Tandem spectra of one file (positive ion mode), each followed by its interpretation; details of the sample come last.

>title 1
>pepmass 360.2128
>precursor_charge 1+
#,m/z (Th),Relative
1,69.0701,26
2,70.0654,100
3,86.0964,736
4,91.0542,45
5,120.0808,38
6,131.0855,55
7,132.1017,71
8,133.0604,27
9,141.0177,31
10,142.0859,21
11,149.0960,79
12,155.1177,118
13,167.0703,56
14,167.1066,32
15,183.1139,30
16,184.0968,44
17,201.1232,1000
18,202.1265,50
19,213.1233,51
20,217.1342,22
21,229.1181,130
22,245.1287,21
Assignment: [M+H]+ of C16H29N3O6; a weak lead is Asp-Ile-Ile, CCC(C)C(NC(=O)C(NC(=O)C(N)CC(=O)O)C(C)CC)C(=O)O or something close to it. Confidence 0.51. It comes off at 2.8 min.
Fragment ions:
229.1181 C10H17N2O4+
213.1233 C10H17N2O3+
201.1232 C9H17N2O3+
184.0968 C9H14NO3+
167.0703 C9H11O3+
155.1177 C8H15N2O+
149.0960 C10H13O+
132.1017 C6H14NO2+
131.0855 C10H11+
91.0542 C7H7+
86.0964 C5H12N+
70.0654 C4H8N+

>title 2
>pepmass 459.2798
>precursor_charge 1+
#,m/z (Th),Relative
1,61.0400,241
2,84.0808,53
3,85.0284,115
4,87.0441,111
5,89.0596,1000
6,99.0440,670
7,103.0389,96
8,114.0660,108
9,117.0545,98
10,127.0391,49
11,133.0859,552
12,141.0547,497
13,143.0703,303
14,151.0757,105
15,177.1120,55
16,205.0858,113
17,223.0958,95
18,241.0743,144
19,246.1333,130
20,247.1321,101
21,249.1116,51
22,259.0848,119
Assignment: [M+H]+ of C20H42O11, probably decaethylene glycol, OCCOCCOCCOCCOCCOCCOCCOCCOCCOCCO. A better scan would help confirm this. Confidence 0.82. It comes off at 2.8 min.
Fragment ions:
249.1116 C14H17O4+
247.1321 C15H19O3+
223.0958 C12H15O4+
205.0858 C12H13O3+
177.1120 C8H17O4+ from *CCOCCOCCOCCO
151.0757 C9H11O2+
143.0703 C7H11O3+
141.0547 C7H9O3+
133.0859 C6H13O3+ from *CCOCCOCCO
127.0391 C6H7O3+
117.0545 C5H9O3+
103.0389 C4H7O3+
99.0440 C5H7O2+
89.0596 C4H9O2+ from *CCOCCO
87.0441 C4H7O2+
85.0284 C4H5O2+
Structure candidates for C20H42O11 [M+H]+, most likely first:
82% decaethylene glycol, OCCOCCOCCOCCOCCOCCOCCOCCOCCOCCO
18% something else

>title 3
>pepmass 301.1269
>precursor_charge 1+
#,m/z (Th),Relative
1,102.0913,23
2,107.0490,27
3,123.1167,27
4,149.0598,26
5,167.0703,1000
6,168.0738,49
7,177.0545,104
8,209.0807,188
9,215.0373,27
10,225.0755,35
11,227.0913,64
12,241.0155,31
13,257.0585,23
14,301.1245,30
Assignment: Ion formula probably C14H21O7+. Confidence 0.73. It comes off at 2.8 min.
Fragment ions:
301.1245 C14H21O7+ (precursor)
227.0913 C11H15O5+
209.0807 C11H13O4+
167.0703 C9H11O3+
Structure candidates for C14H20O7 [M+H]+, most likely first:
11% COc1cc(CCC(=O)OCC(O)CO)cc(OC)c1O (in silico)
89% something else

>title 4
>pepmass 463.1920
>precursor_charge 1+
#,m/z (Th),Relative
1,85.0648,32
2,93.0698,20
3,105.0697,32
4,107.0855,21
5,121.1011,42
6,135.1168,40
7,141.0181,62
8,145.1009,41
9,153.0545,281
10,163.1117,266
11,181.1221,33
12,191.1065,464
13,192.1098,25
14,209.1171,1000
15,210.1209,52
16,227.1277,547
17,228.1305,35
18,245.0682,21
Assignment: Ranked ion formulas (unconfirmed): C19H31N2O11+ 0.72. The first would be C19H30N2O11 as [M+H]+. Under C19H31N2O11+: peaks explained: 227.1277 C12H19O4+, 209.1171 C12H17O3+, 191.1065 C12H15O2+, 163.1117 C11H15O+, 153.0545 C8H9O3+, 145.1009 C11H13+, 141.0181 C6H5O4+, 121.1011 C9H13+. It comes off at 2.8 min.

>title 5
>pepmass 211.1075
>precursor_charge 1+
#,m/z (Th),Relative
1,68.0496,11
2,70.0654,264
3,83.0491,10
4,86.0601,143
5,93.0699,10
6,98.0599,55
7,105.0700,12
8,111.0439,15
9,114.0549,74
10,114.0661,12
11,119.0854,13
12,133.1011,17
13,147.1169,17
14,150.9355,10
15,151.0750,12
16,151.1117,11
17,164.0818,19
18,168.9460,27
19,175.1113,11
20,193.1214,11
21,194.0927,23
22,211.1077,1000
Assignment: [M+H]+ of C10H14N2O3; a weak lead is Cyclic-Pro-hyp, O=C1C2CC(O)CN2C(=O)C2CCCN12 or something close to it. Likely class: Carboxylic acids and derivatives. Confidence 0.58. It comes off at 2.8 min.
Fragment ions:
211.1077 C10H15N2O3+ (precursor)
151.0750 C9H11O2+
119.0854 C9H11+
114.0549 C5H8NO2+
111.0439 C6H7O2+
105.0700 C8H9+
98.0599 C5H8NO+
86.0601 C4H8NO+
70.0654 C4H8N+
68.0496 C4H6N+
Structure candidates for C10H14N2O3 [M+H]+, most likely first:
58% Cyclic-Pro-hyp, O=C1C2CC(O)CN2C(=O)C2CCCN12
42% something else

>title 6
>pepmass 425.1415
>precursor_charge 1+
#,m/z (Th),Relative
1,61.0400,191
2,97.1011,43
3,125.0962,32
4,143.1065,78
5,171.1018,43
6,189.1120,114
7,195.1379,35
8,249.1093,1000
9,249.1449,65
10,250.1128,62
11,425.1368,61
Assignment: C18H26NaO10+; most likely C18H26O10 as [M+Na]+. No structure assigned. Confidence 0.74. It comes off at 2.8 min.
Fragment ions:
425.1368 C18H26NaO10+ (precursor)
249.1449 C13H22NaO3+
249.1093 C12H18NaO4+
189.1120 C9H17O4+
171.1018 C9H15O3+
143.1065 C8H15O2+
97.1011 C7H13+

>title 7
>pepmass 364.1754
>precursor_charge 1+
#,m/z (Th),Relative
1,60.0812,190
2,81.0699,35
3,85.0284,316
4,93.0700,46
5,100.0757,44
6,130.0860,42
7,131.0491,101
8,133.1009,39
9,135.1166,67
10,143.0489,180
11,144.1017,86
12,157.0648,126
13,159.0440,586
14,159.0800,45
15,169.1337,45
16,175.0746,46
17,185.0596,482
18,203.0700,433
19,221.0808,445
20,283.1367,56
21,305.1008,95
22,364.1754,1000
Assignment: Ion formula probably C19H26NO6+. Confidence 0.67. It comes off at 2.8 min.
Fragment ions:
364.1754 C19H26NO6+ (precursor)
305.1008 C16H17O6+
221.0808 C12H13O4+
203.0700 C12H11O3+
185.0596 C12H9O2+
175.0746 C11H11O2+
159.0800 C11H11O+
159.0440 C10H7O2+
157.0648 C11H9O+
144.1017 C7H14NO2+
143.0489 C10H7O+
135.1166 C10H15+
133.1009 C10H13+
131.0491 C9H7O+
130.0860 C6H12NO2+
100.0757 C5H10NO+
93.0700 C7H9+
85.0284 C4H5O2+
81.0699 C6H9+
60.0812 C3H10N+
Structure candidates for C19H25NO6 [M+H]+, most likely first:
17% C[N+](C)(C)CC(CC(=O)[O-])OC(=O)CCCC1OC(=O)c2ccccc21 (in silico)
83% something else

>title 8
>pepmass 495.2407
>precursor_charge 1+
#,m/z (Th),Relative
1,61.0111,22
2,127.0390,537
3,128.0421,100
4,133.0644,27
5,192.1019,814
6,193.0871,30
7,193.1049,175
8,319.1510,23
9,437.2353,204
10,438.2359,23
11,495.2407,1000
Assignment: Ion formula probably C20H40NaO12+. A better scan would help confirm this. It comes off at 2.8 min.

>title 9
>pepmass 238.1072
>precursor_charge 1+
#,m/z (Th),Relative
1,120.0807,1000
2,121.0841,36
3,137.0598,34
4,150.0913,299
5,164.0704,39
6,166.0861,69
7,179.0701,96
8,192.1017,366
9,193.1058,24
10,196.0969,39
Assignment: C12H16NO4+; most likely C12H15NO4 as [M+H]+. No structure assigned. Likely class: Carboxylic acids and derivatives. Confidence 0.97. It comes off at 2.8 min.
Fragment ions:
192.1017 C11H14NO2+
179.0701 C10H11O3+
166.0861 C9H12NO2+
150.0913 C9H12NO+
120.0807 C8H10N+
Structure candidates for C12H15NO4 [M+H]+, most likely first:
21% N-lactoyl-phenylalanine, CC(O)C(=O)NC(Cc1ccccc1)C(=O)O
79% something else

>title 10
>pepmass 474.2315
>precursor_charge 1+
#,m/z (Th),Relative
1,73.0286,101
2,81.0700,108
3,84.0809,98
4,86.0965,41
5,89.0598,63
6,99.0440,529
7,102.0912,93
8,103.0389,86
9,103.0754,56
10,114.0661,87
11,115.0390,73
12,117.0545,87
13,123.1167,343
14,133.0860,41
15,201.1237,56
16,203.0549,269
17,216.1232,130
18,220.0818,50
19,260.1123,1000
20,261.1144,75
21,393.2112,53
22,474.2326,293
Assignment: Ion formula probably C22H36NO10+. Confidence 0.70. It comes off at 2.8 min.
Fragment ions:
474.2326 C22H36NO10+ (precursor)
393.2112 C18H33O9+
260.1123 C11H18NO6+
220.0818 C8H14NO6+
216.1232 C10H18NO4+
203.0549 C8H11O6+
133.0860 C6H13O3+
123.1167 C9H15+
117.0545 C5H9O3+
115.0390 C5H7O3+
103.0754 C5H11O2+
103.0389 C4H7O3+
102.0912 C5H12NO+
99.0440 C5H7O2+
89.0598 C4H9O2+
86.0965 C5H12N+
84.0809 C5H10N+
81.0700 C6H9+
73.0286 C3H5O2+

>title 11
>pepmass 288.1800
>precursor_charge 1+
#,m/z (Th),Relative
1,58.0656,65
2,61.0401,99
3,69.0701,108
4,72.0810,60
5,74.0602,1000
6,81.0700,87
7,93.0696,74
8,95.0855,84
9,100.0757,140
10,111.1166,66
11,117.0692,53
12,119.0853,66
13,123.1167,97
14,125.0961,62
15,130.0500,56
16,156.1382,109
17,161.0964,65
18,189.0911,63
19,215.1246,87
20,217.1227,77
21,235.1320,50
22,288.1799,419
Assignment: Ion formula probably C14H26NO5+. Confidence 0.78. It comes off at 2.8 min.
Fragment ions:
288.1799 C14H26NO5+ (precursor)
235.1320 C14H19O3+
217.1227 C14H17O2+
189.0911 C12H13O2+
161.0964 C11H13O+
156.1382 C9H18NO+
130.0500 C5H8NO3+
125.0961 C8H13O+
123.1167 C9H15+
119.0853 C9H11+
117.0692 C9H9+
111.1166 C8H15+
100.0757 C5H10NO+
95.0855 C7H11+
93.0696 C7H9+
81.0700 C6H9+
74.0602 C3H8NO+
72.0810 C4H10N+
69.0701 C5H9+
58.0656 C3H8N+

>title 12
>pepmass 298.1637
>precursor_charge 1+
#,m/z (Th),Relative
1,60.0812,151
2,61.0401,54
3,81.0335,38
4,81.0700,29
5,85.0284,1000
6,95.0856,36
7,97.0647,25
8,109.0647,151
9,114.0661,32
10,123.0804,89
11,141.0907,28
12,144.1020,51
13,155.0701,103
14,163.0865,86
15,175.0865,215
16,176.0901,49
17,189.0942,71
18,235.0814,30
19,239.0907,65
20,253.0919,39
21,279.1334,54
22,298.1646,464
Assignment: Ion formula probably C15H24NO5+. This ion alone may not settle the call. Confidence 0.87. It comes off at 2.8 min.
Fragment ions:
298.1646 C15H24NO5+ (precursor)
239.0907 C12H15O5+
155.0701 C8H11O3+
144.1020 C7H14NO2+
123.0804 C8H11O+
109.0647 C7H9O+
85.0284 C4H5O2+
60.0812 C3H10N+

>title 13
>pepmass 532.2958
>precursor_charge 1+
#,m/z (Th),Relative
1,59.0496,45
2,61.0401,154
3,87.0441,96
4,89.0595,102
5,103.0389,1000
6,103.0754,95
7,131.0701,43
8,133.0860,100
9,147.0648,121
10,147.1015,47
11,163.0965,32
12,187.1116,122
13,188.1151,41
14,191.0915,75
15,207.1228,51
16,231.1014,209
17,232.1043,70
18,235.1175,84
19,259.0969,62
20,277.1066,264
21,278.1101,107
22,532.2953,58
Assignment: Ion formula probably C22H46NO13+. Confidence 0.59. It comes off at 2.8 min.
Fragment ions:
532.2953 C22H46NO13+ (precursor)
277.1066 C15H17O5+
259.0969 C15H15O4+
235.1175 C10H19O6+
231.1014 C14H15O3+
207.1228 C9H19O5+
191.0915 C8H15O5+
187.1116 C13H15O+
147.1015 C7H15O3+
147.0648 C6H11O4+
133.0860 C6H13O3+
131.0701 C6H11O3+
103.0754 C5H11O2+
103.0389 C4H7O3+
89.0595 C4H9O2+
87.0441 C4H7O2+
59.0496 C3H7O+
Structure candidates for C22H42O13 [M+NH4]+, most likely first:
15% COC(=O)COCCOCCOCCOCCOCCOCCOCCOCCOCC(=O)OC
6% CCOC(=O)COCCOCCOCCOCCOCCOCCOCCOCCOCC(=O)O (in silico)
79% something else

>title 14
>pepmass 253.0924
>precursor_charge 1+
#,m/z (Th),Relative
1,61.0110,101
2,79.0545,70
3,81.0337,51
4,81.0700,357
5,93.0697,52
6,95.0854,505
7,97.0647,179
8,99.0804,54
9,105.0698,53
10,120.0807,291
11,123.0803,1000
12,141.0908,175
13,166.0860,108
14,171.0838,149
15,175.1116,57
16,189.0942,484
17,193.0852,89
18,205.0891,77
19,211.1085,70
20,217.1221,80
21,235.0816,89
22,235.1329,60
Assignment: Ranked ion formulas (unconfirmed): C10H21O3S2+ 0.58. The first would be C10H20O3S2 as [M+H]+. Under C10H21O3S2+: fragments: 235.0816 C10H19O2S2+, 205.0891 C9H17O3S+, 189.0942 C9H17O2S+, 171.0838 C9H15OS+, 141.0908 C8H13O2+, 123.0803 C8H11O+, 105.0698 C8H9+, 99.0804 C6H11O+, 97.0647 C6H9O+, 95.0854 C7H11+, 93.0697 C7H9+, 81.0700 C6H9+, 81.0337 C5H5O+, 79.0545 C6H7+, 61.0110 C2H5S+. It comes off at 2.8 min.

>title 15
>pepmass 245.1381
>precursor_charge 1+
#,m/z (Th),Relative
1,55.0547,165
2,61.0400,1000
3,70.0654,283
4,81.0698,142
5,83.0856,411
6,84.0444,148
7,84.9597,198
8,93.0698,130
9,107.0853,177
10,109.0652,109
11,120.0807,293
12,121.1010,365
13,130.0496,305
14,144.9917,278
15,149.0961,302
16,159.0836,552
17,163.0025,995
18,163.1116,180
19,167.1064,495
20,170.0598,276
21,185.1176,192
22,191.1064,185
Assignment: Losses from the precursor: 3 H2O to 191.1064, C2H4O2 to 185.1176, C6H10O5 to 83.0856. Low-mass fragments fit 121.1010 C9H13+, 120.0807 C8H10N+, 109.0652 C7H9O+, 107.0853 C8H11+, 93.0698 C7H9+, 84.0444 C4H6NO+, 83.0856 C6H11+, 81.0698 C6H9+, 70.0654 C4H8N+, 55.0547 C4H7+. Often a marker: 120.0807 (phenylalanine immonium), 70.0654 (proline immonium); isomers are possible. It comes off at 2.9 min.

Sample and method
Sample origin: Homo sapiens
Mass spectrometer: Q Exactive
Preparation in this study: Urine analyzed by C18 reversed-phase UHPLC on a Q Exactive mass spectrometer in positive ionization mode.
Sample metadata: clinical group: healthy; material: urine; method: C18 RP-UHPLC positive mode, Q Exactive
Data set: SEED Grants - - Urine
MassIVE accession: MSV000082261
